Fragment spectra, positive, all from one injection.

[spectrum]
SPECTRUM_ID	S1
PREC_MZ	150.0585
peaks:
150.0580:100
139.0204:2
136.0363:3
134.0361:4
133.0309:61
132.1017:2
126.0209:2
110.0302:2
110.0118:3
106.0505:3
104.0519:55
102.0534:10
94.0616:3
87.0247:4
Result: [M+H]+ of C5H11NO2S, probably Methionine, CSCCC(N)C(=O)O. This scan alone may not settle the call. tR 0.5 min.
Assigned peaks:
104.0519: C4H10NS+ (loss of CH2O2)
133.0309: C5H9O2S+ (loss of NH3)
150.0580: precursor
Structure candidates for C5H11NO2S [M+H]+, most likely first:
Methionine, CSCCC(N)C(=O)O 81%
not listed 19%

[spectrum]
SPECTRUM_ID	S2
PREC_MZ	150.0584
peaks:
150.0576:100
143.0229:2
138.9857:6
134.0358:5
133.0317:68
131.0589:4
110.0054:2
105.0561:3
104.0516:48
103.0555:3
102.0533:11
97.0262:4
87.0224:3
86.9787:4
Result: The ion is C5H12NO2S+. Likely class: Carboxylic acids and derivatives. This scan alone may not settle the call. tR 0.5 min.
Assigned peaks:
133.0317: C5H9O2S+ (loss of NH3)
150.0576: precursor

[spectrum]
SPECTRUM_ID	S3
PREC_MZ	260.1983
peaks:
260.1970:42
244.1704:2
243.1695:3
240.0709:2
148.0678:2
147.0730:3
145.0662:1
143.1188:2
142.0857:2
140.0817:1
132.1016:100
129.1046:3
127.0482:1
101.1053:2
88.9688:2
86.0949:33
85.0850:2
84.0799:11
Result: [M+H]+ of C12H25N3O3; a weak lead is H-Lys-Leu-OH, CC(C)CC(NC(=O)C(N)CCCCN)C(=O)O or something close to it. This scan alone may not settle the call. tR 0.5 min.
Assigned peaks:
84.0799: C5H10N+
132.1016: C6H14NO2+
260.1970: precursor
Structure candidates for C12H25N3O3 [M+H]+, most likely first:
H-Lys-Leu-OH, CC(C)CC(NC(=O)C(N)CCCCN)C(=O)O 54%
Lysyl-Isoleucine, CCC(C)C(NC(=O)C(N)CCCCN)C(=O)O 4%
not listed 42%

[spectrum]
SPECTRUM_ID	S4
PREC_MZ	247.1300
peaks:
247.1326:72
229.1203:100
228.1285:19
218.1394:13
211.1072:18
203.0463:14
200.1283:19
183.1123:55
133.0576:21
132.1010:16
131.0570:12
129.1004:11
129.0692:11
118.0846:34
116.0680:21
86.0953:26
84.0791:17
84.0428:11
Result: Losses from the precursor: 2 H2O to 211.1072, CH2O2 + H2O to 183.1123. Fragments with one fitting formula: 86.0953 C5H12N+. Possible markers: 86.0953 (leucine or isoleucine immonium). No confident formula. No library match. tR 0.5 min.

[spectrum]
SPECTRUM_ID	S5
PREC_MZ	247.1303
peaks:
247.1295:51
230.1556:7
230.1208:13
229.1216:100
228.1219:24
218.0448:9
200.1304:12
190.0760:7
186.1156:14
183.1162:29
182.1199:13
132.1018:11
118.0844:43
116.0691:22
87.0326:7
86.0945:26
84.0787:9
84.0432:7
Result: The ion is C10H19N2O5+. This scan alone may not settle the call. tR 0.5 min.

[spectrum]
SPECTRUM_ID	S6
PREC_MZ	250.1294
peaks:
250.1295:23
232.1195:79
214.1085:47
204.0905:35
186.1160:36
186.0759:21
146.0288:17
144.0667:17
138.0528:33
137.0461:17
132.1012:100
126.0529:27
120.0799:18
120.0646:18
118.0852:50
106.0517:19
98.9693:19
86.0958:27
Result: Tentative composition C10H20NO6+. This scan alone may not settle the call. tR 0.5 min.

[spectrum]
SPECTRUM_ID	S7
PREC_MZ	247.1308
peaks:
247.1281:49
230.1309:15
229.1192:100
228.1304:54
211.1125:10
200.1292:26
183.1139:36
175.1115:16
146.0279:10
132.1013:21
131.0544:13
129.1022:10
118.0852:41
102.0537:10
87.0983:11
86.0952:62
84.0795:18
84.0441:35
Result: Tentative composition C10H19N2O5+. This scan alone may not settle the call. tR 0.5 min.

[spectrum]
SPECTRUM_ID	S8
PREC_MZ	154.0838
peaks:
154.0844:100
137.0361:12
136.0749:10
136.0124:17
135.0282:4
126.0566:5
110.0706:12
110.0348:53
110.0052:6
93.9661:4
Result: Tentative composition C6H13NNaO2+. This scan alone may not settle the call. tR 0.5 min.

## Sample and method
Species: Mus musculus
Acquired on: maXis
Study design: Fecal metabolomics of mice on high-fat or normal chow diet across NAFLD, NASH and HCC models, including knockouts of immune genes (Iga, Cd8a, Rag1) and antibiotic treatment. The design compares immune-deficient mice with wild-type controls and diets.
Sample metadata: time: 6 months; genotype: Iga knockout; health: obese no IgA; material: feces; strain: C57Bl/6; method: reverse phase C18, ESI positive, maXis Impact HD; antibiotics: none; extract: ethanol-water (9:1); treatment: high-fat diet
Study: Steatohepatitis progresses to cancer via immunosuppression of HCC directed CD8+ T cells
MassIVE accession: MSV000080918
